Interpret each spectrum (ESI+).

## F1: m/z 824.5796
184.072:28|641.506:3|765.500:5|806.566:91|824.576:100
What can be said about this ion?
Mass differences fit H2O to 806.566. Likely the lipid PC 38:5;O (C46H82NO9P, [M+H]+). This ion alone may not settle the call. Estimated probability 0.79. Retention time: 5.1 min.

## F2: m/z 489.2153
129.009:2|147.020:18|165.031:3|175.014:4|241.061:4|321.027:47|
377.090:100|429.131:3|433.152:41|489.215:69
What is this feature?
Mass differences fit C4H8 to 433.152. Ion formula probably C23H39O7P2+. This ion alone may not settle the call. Estimated probability 0.52. Retention time: 2.3 min.

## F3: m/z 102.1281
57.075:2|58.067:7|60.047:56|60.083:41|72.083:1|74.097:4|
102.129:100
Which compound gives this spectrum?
Ion formula probably C6H16N+. Retention time: 3.4 min.

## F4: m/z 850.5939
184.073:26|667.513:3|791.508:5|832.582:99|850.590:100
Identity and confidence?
Mass differences fit H2O to 832.582. Fragments: 832.582 C48H83NO8P+, 184.073 C5H15NO4P+. Likely the lipid PC 40:6;O (C48H84NO9P, [M+H]+). Estimated probability 0.86. Retention time: 5.1 min.

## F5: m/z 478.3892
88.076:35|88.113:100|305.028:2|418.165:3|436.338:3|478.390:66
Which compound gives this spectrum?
Ion formula probably C29H52NO4+. This scan alone may not settle the call. Estimated probability 0.85. Retention time: 5.2 min.

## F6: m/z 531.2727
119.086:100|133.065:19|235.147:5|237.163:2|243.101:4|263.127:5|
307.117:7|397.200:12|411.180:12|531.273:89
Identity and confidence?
Ranked ion formulas (unconfirmed): C33H39O6+ (98% of fragment height); C26H44O9P+ (98% of fragment height). Retention time: 2.8 min.

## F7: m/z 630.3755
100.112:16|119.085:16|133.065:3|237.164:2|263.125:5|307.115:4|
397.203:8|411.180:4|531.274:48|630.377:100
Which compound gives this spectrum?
Small ions: 100.112 C6H14N+. Ranked ion formulas (unconfirmed): C32H57NO9P+ (91% of fragment height). Retention time: 3.1 min.

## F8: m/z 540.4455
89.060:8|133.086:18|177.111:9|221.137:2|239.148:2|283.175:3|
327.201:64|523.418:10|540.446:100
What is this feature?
Mass differences fit NH3 to 523.418. Fragments: 523.418 C28H59O8+, 327.201 C14H31O8+, 283.175 C12H27O7+. Likely formula C28H58O8 ([M+NH4]+, ion C28H62NO8+). Estimated probability 0.87. Retention time: 2.4 min.
Chance of each structure for C28H58O8 [M+NH4]+: CCCCCCCCCCCCCCOCCOCCOCCOCCOCCOCCOCCO, p=26% | CCCCCCCCCCCCC(C)OCCOCCOCCOCCOCCOCCOCCO (in silico), p=6% | not listed, p=68%

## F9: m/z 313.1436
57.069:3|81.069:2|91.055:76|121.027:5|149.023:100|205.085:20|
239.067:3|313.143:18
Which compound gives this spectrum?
Main product ions: 205.085 C12H13O3+, 149.023 C8H5O3+, 121.027 C7H5O2+, 91.055 C7H7+. Likely Benzyl butyl phthalate, CCCCOC(=O)c1ccccc1C(=O)OCc1ccccc1 or a close isomer (C19H20O4, [M+H]+). Estimated probability 0.81. Retention time: 3.5 min.
Chance of each structure for C19H20O4 [M+H]+: Benzyl butyl phthalate, CCCCOC(=O)c1ccccc1C(=O)OCc1ccccc1, p=48% | not listed, p=52%

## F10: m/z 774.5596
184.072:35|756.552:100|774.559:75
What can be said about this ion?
Mass differences fit H2O to 756.552. Fragment formulas: 756.552 C42H79NO8P+, 184.072 C5H15NO4P+. Likely the lipid PC 34:2;O (C42H80NO9P, [M+H]+). Estimated probability 0.75. Retention time: 4.2 min.

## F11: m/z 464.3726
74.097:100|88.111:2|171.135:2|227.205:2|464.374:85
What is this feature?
Ion formula probably C28H50NO4+. This scan alone may not settle the call. Estimated probability 0.75. Retention time: 4.1 min.

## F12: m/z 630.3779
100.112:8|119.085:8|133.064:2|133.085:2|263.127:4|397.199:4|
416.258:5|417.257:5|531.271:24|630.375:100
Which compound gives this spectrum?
Small ions: 100.112 C6H14N+. Ranked ion formulas (unconfirmed): C32H57NO9P+ (94% of fragment height). Retention time: 2.3 min.

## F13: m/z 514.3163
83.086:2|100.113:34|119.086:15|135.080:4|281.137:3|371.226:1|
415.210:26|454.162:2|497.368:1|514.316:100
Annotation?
Small ions: 119.086 C9H11+, 100.113 C6H14N+, 83.086 C6H11+. Ranked ion formulas (unconfirmed): C30H44NO6+ (83% of fragment height). Retention time: 0.8 min.

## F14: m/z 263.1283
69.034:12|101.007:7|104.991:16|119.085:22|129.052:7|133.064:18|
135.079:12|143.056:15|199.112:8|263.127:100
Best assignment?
Mass differences fit CH2O2 + H2O to 199.112. The ion is C15H19O4+. This scan alone may not settle the call. Estimated probability 0.95. Retention time: 1.2 min.

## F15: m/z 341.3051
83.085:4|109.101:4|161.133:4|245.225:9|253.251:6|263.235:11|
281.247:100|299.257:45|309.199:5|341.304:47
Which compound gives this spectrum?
Mass differences fit C3H6 to 299.257. Peaks explained: 299.257 C18H35O3+, 281.247 C18H33O2+. Likely formula C21H40O3 ([M+H]+, ion C21H41O3+). Class: Fatty Acyls. Estimated probability 0.74. Retention time: 1.0 min.

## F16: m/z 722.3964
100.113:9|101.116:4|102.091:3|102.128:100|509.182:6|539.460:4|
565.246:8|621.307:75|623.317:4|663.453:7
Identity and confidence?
Small ions: 102.128 C6H16N+, 100.113 C6H14N+. Ranked ion formulas (unconfirmed): C34H60NO15+ (84% of fragment height). Retention time: 4.9 min.

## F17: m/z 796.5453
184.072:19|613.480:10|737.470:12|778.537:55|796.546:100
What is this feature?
Mass differences fit H2O to 778.537, C3H9N to 737.470. Tentatively the lipid PC 34:2;O (C42H80NO9P, [M+Na]+). This ion alone may not settle the call. Estimated probability 0.70. Retention time: 4.2 min.

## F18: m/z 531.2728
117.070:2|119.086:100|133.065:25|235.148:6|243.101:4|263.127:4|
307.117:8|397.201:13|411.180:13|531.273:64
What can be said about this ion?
Ion formula probably C33H39O6+. This ion alone may not settle the call. Estimated probability 0.87. Retention time: 2.2 min.

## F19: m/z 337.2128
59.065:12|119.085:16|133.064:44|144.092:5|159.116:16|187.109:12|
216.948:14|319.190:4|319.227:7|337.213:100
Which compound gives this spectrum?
The ion is C18H34KO3+. This ion alone may not settle the call. Retention time: 1.1 min.

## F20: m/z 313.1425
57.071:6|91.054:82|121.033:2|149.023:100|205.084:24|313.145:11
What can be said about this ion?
Likely Benzyl butyl phthalate, CCCCOC(=O)c1ccccc1C(=O)OCc1ccccc1 or a close isomer (C19H20O4, [M+H]+). Class: Benzene and substituted derivatives. Estimated probability 0.81. Retention time: 5.2 min.
Chance of each structure for C19H20O4 [M+H]+: Benzyl butyl phthalate, CCCCOC(=O)c1ccccc1C(=O)OCc1ccccc1, p=45% | not listed, p=55%

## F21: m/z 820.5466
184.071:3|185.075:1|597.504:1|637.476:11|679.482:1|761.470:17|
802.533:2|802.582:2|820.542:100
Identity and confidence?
Mass differences fit H2O to 802.533, C3H9N to 761.470. Likely formula C44H80NO9P ([M+Na]+, ion C44H80NNaO9P+). This scan alone may not settle the call. Estimated probability 0.86. Retention time: 4.4 min.

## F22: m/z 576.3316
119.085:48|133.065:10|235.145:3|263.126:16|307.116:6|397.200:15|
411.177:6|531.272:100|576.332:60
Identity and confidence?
Mass differences fit C2H7N to 531.272. Ranked ion formulas (unconfirmed): C35H46NO6+ (93% of fragment height); C28H51NO9P+ (97% of fragment height). Retention time: 3.0 min.

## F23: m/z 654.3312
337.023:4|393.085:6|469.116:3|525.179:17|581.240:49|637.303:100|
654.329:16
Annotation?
Mass differences fit NH3 to 637.303. Fragments: 637.303 C33H51O8P2+, 581.240 C29H43O8P2+, 525.179 C25H35O8P2+, 393.085 C15H23O8P2+. Tentatively CC(C)(C)c1ccc(OP2(=O)OCC3(CO2)COP(=O)(Oc2ccc(C(C)(C)C)cc2C(C)(C)C)OC3)c(C(C)(C)C)c1 (C33H50O8P2, [M+NH4]+). Estimated probability 0.63. Retention time: 2.6 min.
Chance of each structure for C33H50O8P2 [M+NH4]+: CC(C)(C)c1ccc(OP2(=O)OCC3(CO2)COP(=O)(Oc2ccc(C(C)(C)C)cc2C(C)(C)C)OC3)c(C(C)(C)C)c1, p=63% | not listed, p=37%

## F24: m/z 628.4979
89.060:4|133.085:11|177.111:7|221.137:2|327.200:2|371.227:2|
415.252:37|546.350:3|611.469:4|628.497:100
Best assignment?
Mass differences fit NH3 to 611.469. Fragment formulas: 415.252 C18H39O10+, 177.111 C8H17O4+, 133.085 C6H13O3+. Likely formula C32H66O10 ([M+NH4]+, ion C32H70NO10+). Class: Organooxygen compounds. Estimated probability 0.84. Retention time: 2.3 min.
Chance of each structure for C32H66O10 [M+NH4]+: CCCCCCCCCCCCCCOCCOCCOCCOCCOCCOCCOCCOCCOCCO, p=44% | CCCCCCCCCCCCC(C)OCCOCCOCCOCCOCCOCCOCCOCCOCCO (in silico), p=3% | not listed, p=53%

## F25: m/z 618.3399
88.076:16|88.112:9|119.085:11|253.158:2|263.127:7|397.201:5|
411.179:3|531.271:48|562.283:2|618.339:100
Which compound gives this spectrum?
Small ions: 88.112 C5H14N+, 88.076 C4H10NO+. Ranked ion formulas (unconfirmed): C30H53NO10P+ (95% of fragment height); C37H48NO7+ (92% of fragment height). Retention time: 3.1 min.

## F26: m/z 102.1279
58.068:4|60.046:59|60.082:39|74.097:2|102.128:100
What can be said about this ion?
Mass differences fit C3H6 to 60.082. Ion formula probably C6H16N+. Retention time: 3.1 min.

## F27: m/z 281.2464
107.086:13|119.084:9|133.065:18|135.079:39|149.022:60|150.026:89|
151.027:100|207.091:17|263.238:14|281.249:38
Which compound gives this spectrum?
Ion formula probably C18H33O2+. This ion alone may not settle the call. Some main peaks are unassigned, so the spectrum may be mixed. Retention time: 1.1 min.

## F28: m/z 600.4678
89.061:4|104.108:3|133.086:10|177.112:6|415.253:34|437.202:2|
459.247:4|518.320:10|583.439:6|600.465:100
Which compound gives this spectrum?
Mass differences fit NH3 to 583.439. Main product ions: 583.439 C30H63O10+, 415.253 C18H39O10+, 177.112 C8H17O4+, 133.086 C6H13O3+, 89.061 C4H9O2+. [M+NH4]+ of C30H62O10; a weak lead is Polidocanol, CCCCCCCCCCCCOCCOCCOCCOCCOCCOCCOCCOCCOCCO or something close to it. Class: Organooxygen compounds. Estimated probability 0.66. Retention time: 1.7 min.
Chance of each structure for C30H62O10 [M+NH4]+: Polidocanol, CCCCCCCCCCCCOCCOCCOCCOCCOCCOCCOCCOCCOCCO, p=66% | CCCCCCCCCCC(C)OCCOCCOCCOCCOCCOCCOCCOCCOCCO (in silico), p=3% | not listed, p=31%

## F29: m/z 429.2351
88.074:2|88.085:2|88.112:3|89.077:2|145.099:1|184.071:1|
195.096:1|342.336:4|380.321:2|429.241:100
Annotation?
Small ions: 88.112 C5H14N+, 88.085 C3H10N3+, 88.074 C4H10NO+. Retention time: 3.4 min.

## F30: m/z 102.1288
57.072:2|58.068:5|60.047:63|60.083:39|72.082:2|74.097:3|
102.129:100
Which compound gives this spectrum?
Ion formula probably C6H16N+. Retention time: 3.7 min.

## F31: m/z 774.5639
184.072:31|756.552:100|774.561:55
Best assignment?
Mass differences fit H2O to 756.552. Main product ions: 756.552 C42H79NO8P+, 184.072 C5H15NO4P+. Likely the lipid PC 34:2;O (C42H80NO9P, [M+H]+). Estimated probability 0.75. Retention time: 4.6 min.

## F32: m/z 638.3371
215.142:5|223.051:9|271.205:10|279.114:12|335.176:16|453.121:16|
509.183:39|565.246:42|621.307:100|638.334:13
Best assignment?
Mass differences fit NH3 to 621.307. Fragment formulas: 621.307 C33H51O7P2+, 565.246 C29H43O7P2+, 509.183 C25H35O7P2+, 453.121 C21H27O7P2+. Ion formula probably C33H54NO7P2+. Estimated probability 0.59. Retention time: 4.7 min.
Chance of each structure for C33H50O7P2 [M+NH4]+: CC(C)(C)c1ccc(OP2OCC3(CO2)COP(=O)(Oc2ccc(C(C)(C)C)cc2C(C)(C)C)OC3)c(C(C)(C)C)c1, p=39% | not listed, p=61%

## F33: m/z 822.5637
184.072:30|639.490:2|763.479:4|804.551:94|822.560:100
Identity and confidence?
Mass differences fit H2O to 804.551. Likely the lipid PC 38:6;O (C46H80NO9P, [M+H]+). Estimated probability 0.83. Retention time: 4.5 min.

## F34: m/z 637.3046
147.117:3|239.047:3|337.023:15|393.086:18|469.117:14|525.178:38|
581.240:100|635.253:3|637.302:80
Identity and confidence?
Mass differences fit C4H8 to 581.240. Ion formula probably C33H51O8P2+. This ion alone may not settle the call. Estimated probability 0.76. Retention time: 2.7 min.

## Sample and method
Run type: pooled QC
Study: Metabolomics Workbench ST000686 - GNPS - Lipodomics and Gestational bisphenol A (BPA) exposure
